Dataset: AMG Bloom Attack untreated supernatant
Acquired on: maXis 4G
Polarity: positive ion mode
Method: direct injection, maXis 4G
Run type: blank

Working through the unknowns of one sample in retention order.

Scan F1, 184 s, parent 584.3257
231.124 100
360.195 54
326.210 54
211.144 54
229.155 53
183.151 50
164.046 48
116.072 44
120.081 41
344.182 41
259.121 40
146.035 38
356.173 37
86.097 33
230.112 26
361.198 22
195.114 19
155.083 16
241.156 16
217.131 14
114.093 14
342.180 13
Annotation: By mass alone: 120.081 C8H10N+, 86.097 C5H12N+. Commonly read as 120.081 (phenylalanine immonium), 86.097 (leucine or isoleucine immonium), though other structures fit. Formula: undetermined. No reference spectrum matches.

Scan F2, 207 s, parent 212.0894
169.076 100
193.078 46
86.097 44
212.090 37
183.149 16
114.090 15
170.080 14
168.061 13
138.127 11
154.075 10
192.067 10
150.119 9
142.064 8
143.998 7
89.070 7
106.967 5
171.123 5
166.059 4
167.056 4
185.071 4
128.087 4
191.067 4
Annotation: By mass alone: 86.097 C5H12N+. Commonly read as 86.097 (leucine or isoleucine immonium), though other structures fit. Formula: undetermined. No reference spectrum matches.

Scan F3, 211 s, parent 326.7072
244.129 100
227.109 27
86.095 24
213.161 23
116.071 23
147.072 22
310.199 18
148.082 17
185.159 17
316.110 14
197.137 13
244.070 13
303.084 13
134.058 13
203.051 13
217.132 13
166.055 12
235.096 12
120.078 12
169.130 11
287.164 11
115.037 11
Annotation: By mass alone: 116.071 C5H10NO2+. Formula: undetermined. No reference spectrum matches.

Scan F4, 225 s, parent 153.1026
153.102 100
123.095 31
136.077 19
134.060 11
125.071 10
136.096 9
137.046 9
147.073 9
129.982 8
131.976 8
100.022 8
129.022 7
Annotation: Best ion formula, uncertain: C8H13N2O+.

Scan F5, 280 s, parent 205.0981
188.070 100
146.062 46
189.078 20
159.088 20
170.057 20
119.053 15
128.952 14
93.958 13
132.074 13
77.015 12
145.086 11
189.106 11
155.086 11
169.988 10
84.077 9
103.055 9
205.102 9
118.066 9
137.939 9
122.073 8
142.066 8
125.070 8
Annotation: Likely formula C11H12N2O2 ([M+H]+, ion C11H13N2O2+). Much of the strong signal is not assigned to this ion.

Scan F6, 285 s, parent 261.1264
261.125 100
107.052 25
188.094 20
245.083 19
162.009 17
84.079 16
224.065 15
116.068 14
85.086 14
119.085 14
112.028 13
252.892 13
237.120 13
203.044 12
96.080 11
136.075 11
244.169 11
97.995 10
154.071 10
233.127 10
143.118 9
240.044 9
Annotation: By mass alone: 143.118 C7H15N2O+. Formula: undetermined. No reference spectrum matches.

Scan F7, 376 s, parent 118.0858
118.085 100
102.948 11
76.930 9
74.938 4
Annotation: Composition C5H12NO2+; not identified further. This scan alone may not settle the call.

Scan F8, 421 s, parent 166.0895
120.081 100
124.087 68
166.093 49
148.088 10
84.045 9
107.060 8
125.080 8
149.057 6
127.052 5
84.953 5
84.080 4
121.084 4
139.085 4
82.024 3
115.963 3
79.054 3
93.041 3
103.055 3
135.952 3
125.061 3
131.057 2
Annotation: Formula: undetermined. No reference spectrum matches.

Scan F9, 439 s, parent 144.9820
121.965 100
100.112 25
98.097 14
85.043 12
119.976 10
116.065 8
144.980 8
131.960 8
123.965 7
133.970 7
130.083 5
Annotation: Best ion formula, uncertain: C2H7ClO3P+. Much of the strong signal is not assigned to this ion.

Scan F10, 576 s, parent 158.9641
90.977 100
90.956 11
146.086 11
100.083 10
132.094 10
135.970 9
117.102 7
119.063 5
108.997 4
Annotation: Reads as salt cluster ion (C2H2O4Na3+). This scan alone may not settle the call.

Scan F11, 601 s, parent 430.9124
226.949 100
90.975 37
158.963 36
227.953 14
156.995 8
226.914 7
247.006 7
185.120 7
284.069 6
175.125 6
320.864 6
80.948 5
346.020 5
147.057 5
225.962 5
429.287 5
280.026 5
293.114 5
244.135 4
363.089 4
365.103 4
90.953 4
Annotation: Reads as inorganic or metal-containing ion. This scan alone may not settle the call.

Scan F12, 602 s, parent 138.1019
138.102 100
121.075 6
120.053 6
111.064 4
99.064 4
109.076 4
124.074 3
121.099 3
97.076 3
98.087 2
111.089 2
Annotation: Composition C7H12N3+; not identified further. This scan alone may not settle the call.

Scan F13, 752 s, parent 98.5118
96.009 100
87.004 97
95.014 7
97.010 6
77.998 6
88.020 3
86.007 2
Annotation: Formula: undetermined. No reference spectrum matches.

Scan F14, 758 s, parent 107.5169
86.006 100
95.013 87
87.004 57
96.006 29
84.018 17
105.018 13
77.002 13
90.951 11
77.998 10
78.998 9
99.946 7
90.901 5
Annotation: Formula: undetermined. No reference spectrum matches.

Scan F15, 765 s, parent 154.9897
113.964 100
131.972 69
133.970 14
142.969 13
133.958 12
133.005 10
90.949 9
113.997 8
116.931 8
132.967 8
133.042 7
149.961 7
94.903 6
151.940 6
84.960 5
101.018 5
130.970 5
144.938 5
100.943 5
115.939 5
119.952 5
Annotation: Reads as inorganic or metal-containing ion.
